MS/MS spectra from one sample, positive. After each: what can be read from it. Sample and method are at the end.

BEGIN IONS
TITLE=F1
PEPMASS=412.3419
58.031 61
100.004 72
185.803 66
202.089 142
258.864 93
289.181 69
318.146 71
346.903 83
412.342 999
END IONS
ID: Ion formula C24H46NO4+; adduct and structure open. This scan alone may not settle the call. The spectrum may be mixed. Elutes at 4.2 min. CE 23.

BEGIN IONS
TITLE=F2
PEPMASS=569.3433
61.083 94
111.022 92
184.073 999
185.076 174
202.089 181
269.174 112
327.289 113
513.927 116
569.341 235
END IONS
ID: Probably LPC 22:6, C30H50NO7P, as [M+H]+. What was isolated is the M+1 isotope of that ion. (p = 0.74). Elutes at 4.3 min. CE 23.

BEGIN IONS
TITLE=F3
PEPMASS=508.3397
130.929 32
184.073 999 C5H15NO4P+
490.329 40 C25H49NO6P+
508.338 157 precursor
END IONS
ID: Probably LPC 17:1, C25H50NO7P, as [M+H]+. (p = 0.82). Elutes at 4.3 min. CE 23.

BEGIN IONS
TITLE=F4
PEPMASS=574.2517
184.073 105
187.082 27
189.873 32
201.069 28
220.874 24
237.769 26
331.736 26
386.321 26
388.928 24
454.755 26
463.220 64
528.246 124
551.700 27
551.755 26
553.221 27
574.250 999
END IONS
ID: Candidate ion formulas, none certain: C30H37N3NaO7+, score 0.36. Mass differences fit CH2O2 to 528.246. Elutes at 4.3 min. CE 23.

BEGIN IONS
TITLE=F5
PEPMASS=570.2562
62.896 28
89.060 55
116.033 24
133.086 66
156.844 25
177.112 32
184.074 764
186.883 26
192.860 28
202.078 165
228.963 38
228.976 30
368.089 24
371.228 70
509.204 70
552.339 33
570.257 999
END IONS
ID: Unassigned. The spectrum may be mixed. Elutes at 4.4 min. CE 23.

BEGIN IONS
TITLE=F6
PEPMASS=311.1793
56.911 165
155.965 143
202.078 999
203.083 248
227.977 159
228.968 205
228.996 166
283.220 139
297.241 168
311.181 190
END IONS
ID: Candidate ion formulas, none certain: C24H23+, score 0.11. Elutes at 4.4 min. CE 23.

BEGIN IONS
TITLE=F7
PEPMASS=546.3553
184.073 999 C5H15NO4P+
528.344 35
546.354 126 precursor
END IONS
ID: Ion C28H53NO7P+, likely [M+H]+ of C28H52NO7P; structure open. (p = 0.81). Elutes at 4.5 min. CE 23.

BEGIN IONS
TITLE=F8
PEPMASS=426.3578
60.081 16 C3H10N+
85.028 66 C4H5O2+
192.194 20
213.139 18
257.725 18
413.405 17
426.358 999 precursor
END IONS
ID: Ion formula probably C25H48NO4+. (p = 0.68). Elutes at 4.5 min. CE 23.

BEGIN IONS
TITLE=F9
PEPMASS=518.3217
86.097 82 C5H12N+
104.107 418 C5H14NO+
116.949 68
146.982 99 C2H5NaO4P+
176.210 78
202.089 143
447.896 78
457.201 90
459.247 999 C21H41NaO7P+
475.214 251
518.322 932 precursor
END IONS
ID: A weak lead: LPC 16:0, C24H50NO7P, [M+Na]+. (p = 0.70). Elutes at 4.5 min. CE 23.

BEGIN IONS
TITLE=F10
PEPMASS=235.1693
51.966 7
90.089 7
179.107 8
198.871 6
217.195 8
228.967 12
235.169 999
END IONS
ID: Ion formula C15H23O2+; adduct and structure open. This scan alone may not settle the call. Elutes at 4.6 min. CE 23.

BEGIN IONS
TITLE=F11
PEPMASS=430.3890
73.047 21
139.979 26
228.966 28
299.711 23
311.294 354 C20H39O2+
327.871 26
333.267 24
342.018 43
359.030 31
360.028 85
430.389 999 precursor
END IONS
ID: Ion formula probably C25H52NO4+. (p = 0.68). Elutes at 4.8 min. CE 23.
Possible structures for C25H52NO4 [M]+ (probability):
  bis(2-hydroxyethyl)-methyl-(2-octadecanoyloxyethyl)azanium, CCCCCCCCCCCCCCCCCC(=O)OCC[N+](C)(CCO)CCO 0.10
  other 0.90

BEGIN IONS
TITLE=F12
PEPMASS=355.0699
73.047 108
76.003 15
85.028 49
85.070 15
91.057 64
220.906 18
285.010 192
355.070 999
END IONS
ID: Likely siloxane background ion. (p = 0.95). Elutes at 4.8 min. CE 23.

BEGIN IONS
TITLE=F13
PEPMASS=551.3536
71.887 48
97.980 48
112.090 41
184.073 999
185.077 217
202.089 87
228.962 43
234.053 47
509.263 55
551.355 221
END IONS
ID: A weak lead: PC 19:1, C27H52NO8P, [M+H]+. What was isolated is the M+1 isotope of that ion. (p = 0.66). Elutes at 4.8 min. CE 23.

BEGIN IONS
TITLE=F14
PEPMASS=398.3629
53.900 40
57.070 81 C4H9+
72.899 48
81.070 51 C6H9+
98.096 66 C6H12N+
116.107 410 C6H14NO+
127.112 89 C8H15O+
134.118 652 C6H16NO2+
155.143 57 C10H19O+
323.295 118 C21H39O2+
340.200 42
380.352 601 C24H46NO2+
380.959 45
398.363 999 precursor
END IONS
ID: A weak lead: FA 18:1 amide of diisopropanolamine, C24H47NO3, [M+H]+. (p = 0.62). Elutes at 5.1 min. CE 23.

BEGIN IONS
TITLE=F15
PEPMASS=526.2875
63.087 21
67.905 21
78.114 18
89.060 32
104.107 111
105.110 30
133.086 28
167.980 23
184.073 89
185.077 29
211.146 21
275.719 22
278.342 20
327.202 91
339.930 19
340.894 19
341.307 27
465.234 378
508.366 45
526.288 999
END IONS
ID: Candidate ion formulas, none certain: C27H41N3NaO6+, score 0.08. The spectrum may be mixed. Elutes at 5.1 min. CE 23.

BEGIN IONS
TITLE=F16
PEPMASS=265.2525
53.922 15
57.070 24 C4H9+
63.948 15
69.070 30 C5H9+
81.070 49 C6H9+
83.086 41 C6H11+
95.086 69 C7H11+
97.101 44 C7H13+
97.896 17
109.101 42 C8H13+
110.116 17
111.117 52 C8H15+
149.132 41 C11H17+
151.149 20 C11H19+
160.798 17
163.149 19 C12H19+
177.163 23 C13H21+
242.158 18
247.242 202 C18H31+
265.252 999 precursor
END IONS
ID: Ion formula C18H33O+; adduct and structure open. (p = 1.00). Elutes at 5.2 min. CE 23.

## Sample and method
Sample origin: Homo sapiens
Instrument: Thermo Orbitrap Exploris 240
Run details: time: 24 hours post infection; strain: HFF-hTERT fibroblasts; treatment: HCMV infection (TB40/E-GFP); material: cultured fibroblast cells; chromatography: Reversed phase; Phenomenex Kinetex C18 (100 x 2.1mm,2.6um)
Study: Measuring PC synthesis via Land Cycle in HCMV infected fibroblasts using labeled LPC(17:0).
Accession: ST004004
